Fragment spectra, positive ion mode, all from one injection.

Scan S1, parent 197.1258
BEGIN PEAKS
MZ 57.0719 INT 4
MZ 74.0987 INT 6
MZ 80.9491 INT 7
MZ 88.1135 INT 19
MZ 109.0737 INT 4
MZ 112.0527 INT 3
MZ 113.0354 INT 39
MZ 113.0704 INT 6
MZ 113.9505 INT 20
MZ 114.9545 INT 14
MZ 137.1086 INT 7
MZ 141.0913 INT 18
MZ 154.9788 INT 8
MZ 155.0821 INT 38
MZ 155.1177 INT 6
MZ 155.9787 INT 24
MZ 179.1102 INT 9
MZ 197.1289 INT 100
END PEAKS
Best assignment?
Likely formula C10H16N2O2 ([M+H]+, ion C10H17N2O2+). tR 915 s.

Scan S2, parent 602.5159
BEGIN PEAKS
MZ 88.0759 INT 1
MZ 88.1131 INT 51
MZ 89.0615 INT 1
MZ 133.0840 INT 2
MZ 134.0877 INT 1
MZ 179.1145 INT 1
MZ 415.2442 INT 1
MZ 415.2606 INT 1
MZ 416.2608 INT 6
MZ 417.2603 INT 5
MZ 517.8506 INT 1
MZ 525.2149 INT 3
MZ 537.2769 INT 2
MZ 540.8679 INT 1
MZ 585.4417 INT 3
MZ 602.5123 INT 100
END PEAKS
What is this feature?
Fragments with one fitting formula: 88.1131 C5H14N+. Candidate ion formulas, none certain: C38H68NO4+, score 0.10. tR 917 s.

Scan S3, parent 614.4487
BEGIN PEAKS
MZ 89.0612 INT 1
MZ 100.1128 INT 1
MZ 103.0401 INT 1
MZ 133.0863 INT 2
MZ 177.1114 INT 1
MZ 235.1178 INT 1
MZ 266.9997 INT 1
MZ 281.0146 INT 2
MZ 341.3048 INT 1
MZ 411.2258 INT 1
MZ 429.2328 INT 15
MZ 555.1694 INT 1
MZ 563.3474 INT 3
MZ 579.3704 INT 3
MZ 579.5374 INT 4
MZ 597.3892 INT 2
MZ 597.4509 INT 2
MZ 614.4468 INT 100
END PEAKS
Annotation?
[M+NH4]+ of C30H60O11; a weak lead is CCCCCCCCCCCCOCCOCCOCCOCCOCCOCCOCCOCCOCC(=O)O or something close to it. tR 948 s.

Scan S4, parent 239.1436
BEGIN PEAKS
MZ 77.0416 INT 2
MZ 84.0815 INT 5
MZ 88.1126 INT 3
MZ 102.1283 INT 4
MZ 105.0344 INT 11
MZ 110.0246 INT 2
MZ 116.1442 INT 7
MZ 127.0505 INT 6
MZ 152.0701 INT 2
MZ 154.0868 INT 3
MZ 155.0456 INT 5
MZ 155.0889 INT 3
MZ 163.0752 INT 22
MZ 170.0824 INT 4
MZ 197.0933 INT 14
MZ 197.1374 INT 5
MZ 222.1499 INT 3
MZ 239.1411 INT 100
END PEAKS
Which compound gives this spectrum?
Fragments with one fitting formula: 116.1442 C7H18N+, 102.1283 C6H16N+, 88.1126 C5H14N+. tR 979 s.

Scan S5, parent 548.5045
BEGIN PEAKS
MZ 88.1135 INT 4
MZ 102.1295 INT 3
MZ 107.0495 INT 18 <C7H7O+>
MZ 149.0592 INT 40 <C9H9O2+>
MZ 163.1116 INT 6 <C11H15O+>
MZ 167.0704 INT 20 <C9H11O3+>
MZ 205.1228 INT 4
MZ 219.1721 INT 3
MZ 419.3521 INT 90 <C27H47O3+>
MZ 475.4139 INT 99 <C31H55O3+>
MZ 513.4099 INT 2
MZ 531.4758 INT 13 <C35H63O3+>
MZ 548.5035 INT 100 <C35H66NO3+ precursor>
END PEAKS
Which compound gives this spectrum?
[M+NH4]+ of C35H62O3; a weak lead is Irganox 1076, CCCCCCCCCCCCCCCCCCOC(=O)CCc1cc(C(C)(C)C)c(O)c(C(C)(C)C)c1 or something close to it. Likely class: Fatty Acyls. (p = 0.54). tR 982 s.
Structure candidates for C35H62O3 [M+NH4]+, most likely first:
  Irganox 1076, CCCCCCCCCCCCCCCCCCOC(=O)CCc1cc(C(C)(C)C)c(O)c(C(C)(C)C)c1, p=0.54
  octadecyl 3-(2,3-ditert-butyl-4-hydroxyphenyl)propanoate, CCCCCCCCCCCCCCCCCCOC(=O)CCc1ccc(O)c(C(C)(C)C)c1C(C)(C)C, p=0.03
  other, p=0.43

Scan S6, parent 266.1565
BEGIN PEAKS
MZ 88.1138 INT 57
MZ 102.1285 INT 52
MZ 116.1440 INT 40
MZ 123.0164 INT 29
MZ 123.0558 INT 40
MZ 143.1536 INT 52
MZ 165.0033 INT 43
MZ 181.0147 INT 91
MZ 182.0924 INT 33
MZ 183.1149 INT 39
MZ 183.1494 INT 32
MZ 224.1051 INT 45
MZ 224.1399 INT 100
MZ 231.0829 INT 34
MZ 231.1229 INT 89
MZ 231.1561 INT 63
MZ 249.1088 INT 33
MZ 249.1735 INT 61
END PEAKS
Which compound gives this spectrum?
Fragments with one fitting formula: 143.1536 C8H19N2+, 116.1440 C7H18N+, 102.1285 C6H16N+. tR 998 s.

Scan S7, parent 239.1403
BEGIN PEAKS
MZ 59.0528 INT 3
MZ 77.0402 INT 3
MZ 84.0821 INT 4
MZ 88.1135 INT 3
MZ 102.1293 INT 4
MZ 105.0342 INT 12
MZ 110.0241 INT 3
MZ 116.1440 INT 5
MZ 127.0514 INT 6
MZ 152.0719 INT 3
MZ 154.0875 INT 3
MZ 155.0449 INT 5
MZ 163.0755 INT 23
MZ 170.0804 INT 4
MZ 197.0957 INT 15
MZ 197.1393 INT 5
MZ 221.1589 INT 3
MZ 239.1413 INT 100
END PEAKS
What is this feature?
Fragments with one fitting formula: 155.0449 C6H7N2O3+, 110.0241 C5H4NO2+. tR 1005 s.

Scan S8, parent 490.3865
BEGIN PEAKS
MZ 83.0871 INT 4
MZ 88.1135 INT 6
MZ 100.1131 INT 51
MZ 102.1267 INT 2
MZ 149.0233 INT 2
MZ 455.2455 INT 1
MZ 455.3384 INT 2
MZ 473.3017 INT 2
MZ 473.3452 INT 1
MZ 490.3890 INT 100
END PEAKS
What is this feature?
Fragments with one fitting formula: 100.1131 C6H14N+. Candidate ion formulas, none certain: C30H52NO4+, score 0.20. tR 1045 s.

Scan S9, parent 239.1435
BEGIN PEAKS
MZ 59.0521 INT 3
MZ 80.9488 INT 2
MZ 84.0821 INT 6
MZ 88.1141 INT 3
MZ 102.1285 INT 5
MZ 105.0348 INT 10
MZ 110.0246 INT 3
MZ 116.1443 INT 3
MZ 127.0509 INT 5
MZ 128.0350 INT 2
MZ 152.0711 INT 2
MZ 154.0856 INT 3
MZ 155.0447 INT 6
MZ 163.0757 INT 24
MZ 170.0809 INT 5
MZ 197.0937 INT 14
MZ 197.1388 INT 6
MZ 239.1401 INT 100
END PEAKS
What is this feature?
Fragments with one fitting formula: 116.1443 C7H18N+, 102.1285 C6H16N+. tR 1063 s.

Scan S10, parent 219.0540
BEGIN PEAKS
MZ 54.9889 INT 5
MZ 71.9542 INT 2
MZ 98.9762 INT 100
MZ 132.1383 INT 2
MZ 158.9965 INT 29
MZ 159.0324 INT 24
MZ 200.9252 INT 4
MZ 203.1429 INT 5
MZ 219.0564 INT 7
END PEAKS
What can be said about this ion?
Likely metal adduct ion. (p = 0.60). tR 1066 s.

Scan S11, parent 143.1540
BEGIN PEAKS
MZ 59.0626 INT 10
MZ 60.0465 INT 1
MZ 60.0532 INT 1
MZ 84.0814 INT 9 <C5H10N+>
MZ 101.1074 INT 15 <C5H13N2+>
MZ 102.0916 INT 6
MZ 143.1545 INT 100 <C8H19N2+ precursor>
END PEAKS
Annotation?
Likely formula C8H18N2 ([M+H]+, ion C8H19N2+). Likely class: Organonitrogen compounds. (p = 0.87). tR 1070 s.
Structure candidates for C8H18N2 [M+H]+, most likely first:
  N,N'-di(propan-2-yl)ethene-1,2-diamine, CC(C)NC=CNC(C)C, p=0.06
  N,N'-di(propan-2-yl)ethanimidamide, CC(=NC(C)C)NC(C)C, p=0.06
  other, p=0.88

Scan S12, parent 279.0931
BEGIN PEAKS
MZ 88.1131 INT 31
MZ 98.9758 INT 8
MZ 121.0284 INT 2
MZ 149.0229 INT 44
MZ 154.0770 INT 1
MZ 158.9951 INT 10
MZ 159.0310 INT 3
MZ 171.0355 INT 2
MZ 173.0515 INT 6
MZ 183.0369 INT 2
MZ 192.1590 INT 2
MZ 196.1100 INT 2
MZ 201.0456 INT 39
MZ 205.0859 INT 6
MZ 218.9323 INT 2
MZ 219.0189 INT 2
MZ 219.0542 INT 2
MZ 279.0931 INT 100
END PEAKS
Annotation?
The ion is C18H16OP+. tR 1070 s.

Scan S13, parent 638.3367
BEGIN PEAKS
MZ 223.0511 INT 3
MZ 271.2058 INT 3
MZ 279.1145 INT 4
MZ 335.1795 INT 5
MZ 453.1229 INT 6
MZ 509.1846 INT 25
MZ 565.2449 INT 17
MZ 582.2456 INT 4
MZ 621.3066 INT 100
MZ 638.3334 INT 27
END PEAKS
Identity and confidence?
Tentative composition C33H54NO7P2+. tR 1071 s.

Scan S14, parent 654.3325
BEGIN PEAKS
MZ 337.0235 INT 2
MZ 393.0867 INT 3
MZ 525.1795 INT 11 <C25H35O8P2+>
MZ 581.2415 INT 45 <C29H43O8P2+>
MZ 637.3043 INT 100 <C33H51O8P2+>
MZ 654.3314 INT 20 <C33H54NO8P2+ precursor>
END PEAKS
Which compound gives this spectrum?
[M+NH4]+ of C33H50O8P2; a weak lead is CC(C)(C)c1ccc(OP2(=O)OCC3(CO2)COP(=O)(Oc2ccc(C(C)(C)C)cc2C(C)(C)C)OC3)c(C(C)(C)C)c1 or something close to it. (p = 0.51). tR 1077 s.
Structure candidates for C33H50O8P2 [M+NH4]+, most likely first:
  CC(C)(C)c1ccc(OP2(=O)OCC3(CO2)COP(=O)(Oc2ccc(C(C)(C)C)cc2C(C)(C)C)OC3)c(C(C)(C)C)c1, p=0.37
  other, p=0.63

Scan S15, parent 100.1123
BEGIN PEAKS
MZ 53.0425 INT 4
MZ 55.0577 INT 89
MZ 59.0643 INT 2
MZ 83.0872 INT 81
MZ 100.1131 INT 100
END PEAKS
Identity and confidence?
The ion is C6H14N+. tR 1078 s.

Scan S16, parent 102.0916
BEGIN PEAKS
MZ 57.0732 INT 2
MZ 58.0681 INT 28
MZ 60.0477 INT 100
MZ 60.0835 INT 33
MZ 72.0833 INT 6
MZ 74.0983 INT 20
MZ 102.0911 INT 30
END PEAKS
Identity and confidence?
Tentative composition C5H12NO+. tR 1079 s.

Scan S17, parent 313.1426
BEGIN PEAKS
MZ 88.1123 INT 2
MZ 91.0553 INT 81 <C7H7+>
MZ 110.0619 INT 2
MZ 149.0227 INT 100 <C8H5O3+>
MZ 170.1148 INT 2
MZ 205.0861 INT 33 <C12H13O3+>
MZ 212.0958 INT 2
MZ 212.1252 INT 2
MZ 239.0694 INT 6 <C15H11O3+>
MZ 254.1487 INT 2
MZ 296.1623 INT 3
MZ 296.2151 INT 3
MZ 313.1437 INT 62 <C19H21O4+ precursor>
END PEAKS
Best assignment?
Likely Benzyl butyl phthalate, CCCCOC(=O)c1ccccc1C(=O)OCc1ccccc1 or a close isomer (C19H20O4, [M+H]+). Likely class: Benzene and substituted derivatives. (p = 0.81). tR 1079 s.
Structure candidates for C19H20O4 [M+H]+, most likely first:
  Benzyl butyl phthalate, CCCCOC(=O)c1ccccc1C(=O)OCc1ccccc1, p=0.45
  other, p=0.55

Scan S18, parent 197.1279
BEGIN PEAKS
MZ 57.0728 INT 4
MZ 84.0830 INT 5
MZ 95.0634 INT 5
MZ 113.0349 INT 45 <C4H5N2O2+>
MZ 127.0567 INT 5
MZ 137.0728 INT 4
MZ 137.1080 INT 10 <C8H13N2+>
MZ 138.0536 INT 6
MZ 141.0910 INT 12 <C8H13O2+>
MZ 152.9261 INT 6
MZ 155.0460 INT 6
MZ 155.0825 INT 33 <C7H11N2O2+>
MZ 155.1191 INT 11
MZ 155.9772 INT 11
MZ 179.1152 INT 8
MZ 180.0701 INT 5
MZ 180.1042 INT 5
MZ 197.1283 INT 100 <C10H17N2O2+ precursor>
END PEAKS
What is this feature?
Likely formula C10H16N2O2 ([M+H]+, ion C10H17N2O2+). (p = 0.85). tR 1081 s.

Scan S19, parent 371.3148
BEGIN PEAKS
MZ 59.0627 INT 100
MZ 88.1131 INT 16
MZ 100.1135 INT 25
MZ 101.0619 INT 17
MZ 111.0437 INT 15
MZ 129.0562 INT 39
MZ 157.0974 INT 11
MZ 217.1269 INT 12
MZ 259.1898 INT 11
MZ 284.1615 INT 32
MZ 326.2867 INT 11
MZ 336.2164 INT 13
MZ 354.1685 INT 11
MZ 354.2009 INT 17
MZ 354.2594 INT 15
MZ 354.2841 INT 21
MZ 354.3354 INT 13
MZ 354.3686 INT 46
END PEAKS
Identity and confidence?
Tentative composition C22H43O4+. The call may need more than this one scan. tR 1083 s.

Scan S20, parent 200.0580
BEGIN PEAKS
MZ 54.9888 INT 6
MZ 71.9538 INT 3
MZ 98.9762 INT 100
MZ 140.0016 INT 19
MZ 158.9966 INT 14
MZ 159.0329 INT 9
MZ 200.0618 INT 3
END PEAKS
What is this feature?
Reads as calcium adduct ion (CaC7H14NO3+). (p = 0.58). tR 1086 s.

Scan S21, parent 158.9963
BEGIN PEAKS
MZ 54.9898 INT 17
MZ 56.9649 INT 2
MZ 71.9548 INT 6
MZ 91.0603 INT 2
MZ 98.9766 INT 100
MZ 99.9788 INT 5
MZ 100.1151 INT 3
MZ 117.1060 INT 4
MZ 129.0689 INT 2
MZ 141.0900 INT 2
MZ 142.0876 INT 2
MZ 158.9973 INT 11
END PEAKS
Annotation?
Likely inorganic or metal-containing ion. (p = 0.80). tR 1090 s.

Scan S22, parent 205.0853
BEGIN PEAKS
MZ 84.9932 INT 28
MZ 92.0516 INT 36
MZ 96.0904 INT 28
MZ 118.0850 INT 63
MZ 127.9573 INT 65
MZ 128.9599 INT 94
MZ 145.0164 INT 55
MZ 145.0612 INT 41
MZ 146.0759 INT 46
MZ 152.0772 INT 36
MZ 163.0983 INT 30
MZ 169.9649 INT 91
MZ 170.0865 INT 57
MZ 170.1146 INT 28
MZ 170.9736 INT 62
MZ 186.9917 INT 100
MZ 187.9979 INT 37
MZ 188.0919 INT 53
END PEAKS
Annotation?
Tentative composition C12H13O3+. The call may need more than this one scan. Much of the strong signal is not assigned to this ion. tR 1091 s.

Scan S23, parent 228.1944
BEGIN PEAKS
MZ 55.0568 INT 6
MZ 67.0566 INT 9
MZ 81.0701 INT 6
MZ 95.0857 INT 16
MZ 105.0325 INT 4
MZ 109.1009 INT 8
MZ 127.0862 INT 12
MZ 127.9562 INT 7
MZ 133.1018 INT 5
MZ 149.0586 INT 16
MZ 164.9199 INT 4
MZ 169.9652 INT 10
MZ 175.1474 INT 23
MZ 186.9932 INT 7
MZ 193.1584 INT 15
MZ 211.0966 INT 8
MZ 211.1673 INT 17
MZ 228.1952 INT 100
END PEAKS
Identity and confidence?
The ion is C13H26NO2+. tR 1095 s.

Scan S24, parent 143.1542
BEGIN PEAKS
MZ 59.0629 INT 16
MZ 60.0470 INT 4
MZ 82.9984 INT 1
MZ 84.0814 INT 11 <C5H10N+>
MZ 97.0629 INT 1
MZ 101.0710 INT 1
MZ 101.1080 INT 20 <C5H13N2+>
MZ 101.1329 INT 1
MZ 102.0918 INT 10
MZ 125.1002 INT 1
MZ 143.1541 INT 100 <C8H19N2+ precursor>
END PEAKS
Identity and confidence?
Likely formula C8H18N2 ([M+H]+, ion C8H19N2+). Likely class: Organonitrogen compounds. (p = 0.87). tR 1096 s.
Structure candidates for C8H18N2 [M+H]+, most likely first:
  N,N'-di(propan-2-yl)ethene-1,2-diamine, CC(C)NC=CNC(C)C, p=0.06
  N,N'-di(propan-2-yl)ethanimidamide, CC(=NC(C)C)NC(C)C, p=0.06
  other, p=0.88

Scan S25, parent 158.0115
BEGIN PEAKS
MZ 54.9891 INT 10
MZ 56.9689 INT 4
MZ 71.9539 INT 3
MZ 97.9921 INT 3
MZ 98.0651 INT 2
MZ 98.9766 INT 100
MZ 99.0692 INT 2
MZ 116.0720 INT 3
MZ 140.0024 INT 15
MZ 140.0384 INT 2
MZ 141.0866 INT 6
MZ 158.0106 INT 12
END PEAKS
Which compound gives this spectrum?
Likely inorganic or metal-containing ion. (p = 0.80). tR 1096 s.

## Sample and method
Sample origin: Homo sapiens
Sample: clinical group: control (non-SIDS death); material: postmortem serum; method: positive mode
Project: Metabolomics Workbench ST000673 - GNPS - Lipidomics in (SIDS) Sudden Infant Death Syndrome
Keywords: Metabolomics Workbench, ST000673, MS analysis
